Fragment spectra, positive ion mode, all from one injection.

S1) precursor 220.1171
84.044 3 C4H6NO+
90.054 32 C3H8NO2+
98.025 3
103.075 2 C5H11O2+ (*C(O)C(C)(C)CO)
116.035 5 C4H6NO3+ (*C(=O)NCCC(=O)O)
122.057 24
124.074 3
132.103 4 C6H14NO2+
161.008 3
164.016 2
173.127 5
184.097 21 C9H14NO3+
202.106 15 C9H16NO4+
220.117 100 precursor
What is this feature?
Likely pantothenic acid, CC(C)(CO)C(O)C(=O)NCCC(=O)O (C9H17NO5, [M+H]+). Estimated probability 0.85. Elutes at 0.6 min.
Structure candidates for C9H17NO5 [M+H]+, most likely first: pantothenic acid, CC(C)(CO)C(O)C(=O)NCCC(=O)O (85%); not listed (15%)

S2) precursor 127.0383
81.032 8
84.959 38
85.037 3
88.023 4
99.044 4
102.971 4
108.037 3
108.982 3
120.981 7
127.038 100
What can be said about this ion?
Reads as inorganic or metal-containing ion. Estimated probability 0.80. Elutes at 0.6 min.

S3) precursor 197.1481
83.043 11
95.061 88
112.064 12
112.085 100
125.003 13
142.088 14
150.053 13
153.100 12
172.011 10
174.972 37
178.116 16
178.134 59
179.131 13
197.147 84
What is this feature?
No annotation. Elutes at 0.7 min.

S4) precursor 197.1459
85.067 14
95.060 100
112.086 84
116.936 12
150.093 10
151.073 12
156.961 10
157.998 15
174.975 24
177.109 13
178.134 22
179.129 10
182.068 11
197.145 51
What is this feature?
No annotation. Elutes at 0.8 min.

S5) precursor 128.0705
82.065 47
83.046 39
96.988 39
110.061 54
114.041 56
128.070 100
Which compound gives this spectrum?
Likely formula C6H9NO2 ([M+H]+, ion C6H10NO2+). Elutes at 0.8 min.

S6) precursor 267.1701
86.060 3 C4H8NO+
112.091 4
137.058 36
138.063 7
165.061 3
167.042 3
179.069 6
193.008 3
205.051 3
239.047 3
250.103 5
250.143 61 C14H20NO3+
251.144 10
267.170 100 precursor
What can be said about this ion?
Likely formula C14H22N2O3 ([M+H]+, ion C14H23N2O3+). A better scan would help confirm this. Estimated probability 0.84. Elutes at 0.9 min.
Structure candidates for C14H22N2O3 [M+H]+, most likely first: COc1cc(CCC(=O)NCCCCN)ccc1O (12%); N-(5-aminopentyl)-3-(3,4-dihydroxyphenyl)propanamide, NCCCCCNC(=O)CCc1ccc(O)c(O)c1 (3%); not listed (85%)

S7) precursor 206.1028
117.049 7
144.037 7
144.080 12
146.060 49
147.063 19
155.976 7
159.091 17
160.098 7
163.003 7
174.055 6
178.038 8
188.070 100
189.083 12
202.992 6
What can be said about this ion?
Low-mass fragments fit 159.091 C10H11N2+, 144.080 C10H10N+. Possible markers: 159.091 (tryptophan immonium). Elutes at 0.9 min.

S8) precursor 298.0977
136.063 100 C7H8N2O+•
137.062 9 C5H13O2S+
168.081 9
177.096 9
181.044 13
195.098 9
220.214 10
258.227 11
278.908 11
280.169 10
284.104 11
291.685 10
292.948 9
298.101 27
What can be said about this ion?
Tentatively 5'-methylthioadenosine, CSCC1OC(n2cnc3c(N)ncnc32)C(O)C1O (C11H15N5O3S, [M+H]+). Estimated probability 0.56. Elutes at 1.0 min.
Structure candidates for C11H15N5O3S [M+H]+, most likely first: 5'-methylthioadenosine, CSCC1OC(n2cnc3c(N)ncnc32)C(O)C1O (56%); not listed (44%)

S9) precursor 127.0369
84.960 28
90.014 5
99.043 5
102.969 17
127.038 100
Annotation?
Reads as inorganic or metal-containing ion. A better scan would help confirm this. Estimated probability 0.55. Elutes at 1.2 min.

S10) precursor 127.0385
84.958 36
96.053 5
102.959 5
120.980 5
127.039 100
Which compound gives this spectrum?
Composition C6H7O3+; not identified further. A better scan would help confirm this. Elutes at 1.3 min.

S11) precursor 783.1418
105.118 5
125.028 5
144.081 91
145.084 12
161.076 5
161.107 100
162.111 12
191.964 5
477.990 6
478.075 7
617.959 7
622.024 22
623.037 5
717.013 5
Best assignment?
Low-mass fragments fit 161.107 C10H13N2+, 144.081 C10H10N+. Elutes at 1.4 min.

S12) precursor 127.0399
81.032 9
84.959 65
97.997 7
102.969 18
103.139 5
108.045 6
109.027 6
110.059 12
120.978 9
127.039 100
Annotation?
Ion formula probably C6H7O3+. A better scan would help confirm this. Elutes at 1.5 min.

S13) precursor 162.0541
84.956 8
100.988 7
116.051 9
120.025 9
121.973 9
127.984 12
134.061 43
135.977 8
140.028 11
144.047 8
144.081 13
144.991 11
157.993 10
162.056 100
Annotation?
Composition C9H8NO2+; not identified further. A better scan would help confirm this. Elutes at 1.5 min.

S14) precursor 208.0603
144.044 4 C9H6NO+
162.055 100 C9H8NO2+
163.058 7
190.048 22
208.061 16 precursor
Which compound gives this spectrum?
Likely formula C10H9NO4 ([M+H]+, ion C10H10NO4+). A better scan would help confirm this. Estimated probability 0.92. Elutes at 1.5 min.

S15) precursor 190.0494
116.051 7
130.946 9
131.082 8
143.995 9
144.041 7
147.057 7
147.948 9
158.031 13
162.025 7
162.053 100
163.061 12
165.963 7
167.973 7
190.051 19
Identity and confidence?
Composition C10H8NO3+; not identified further. A better scan would help confirm this. Elutes at 1.6 min.

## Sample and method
Source: Homo sapiens
Instrument: impact
Sample metadata: clinical group: healthy; extract: ethanol-water (9:1); method: C18 reverse phase, ESI positive, Maxis Impact HD; time: day 12; material: feces
Data set: Malawi Legume Study
